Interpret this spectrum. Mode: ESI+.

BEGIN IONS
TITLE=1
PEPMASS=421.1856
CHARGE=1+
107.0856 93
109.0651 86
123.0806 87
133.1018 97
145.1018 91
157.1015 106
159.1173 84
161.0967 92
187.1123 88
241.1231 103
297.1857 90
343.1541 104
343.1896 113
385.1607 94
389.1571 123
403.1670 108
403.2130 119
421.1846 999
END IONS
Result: Composition C22H29O8+; not identified further. This scan alone may not settle the call. Confidence 0.97. RT 476 s.
Chance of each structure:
  CC(=O)OC1C(=O)OC2CC3C(C)CC(=O)C(O)C3(C)C3C4(O)OCC23C1C(C)C4O as [M+H-H2O]+: 0.25
  C=C1C(O)C23CC1(OC(C)=O)CCC2C12CCC(O)C(C)(C(=O)O1)C2C3C(=O)OC as [M+H]+: 0.03
  none of these: 0.72
Peak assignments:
  421.1846: C22H29O8+ precursor
  343.1541: C20H23O5+
  297.1857: C20H25O2+
  241.1231: C16H17O2+
  187.1123: C13H15O+
  161.0967: C11H13O+
  159.1173: C12H15+
  157.1015: C12H13+
  145.1018: C11H13+
  133.1018: C10H13+
  123.0806: C8H11O+
  109.0651: C7H9O+
  107.0856: C8H11+

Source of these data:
Source given for the study: environmental samples
Mass spectrometer: Q Exactive
Run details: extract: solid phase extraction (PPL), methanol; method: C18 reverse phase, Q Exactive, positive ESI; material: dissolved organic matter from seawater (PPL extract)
Title: Lab ETNP 2017 and 2018
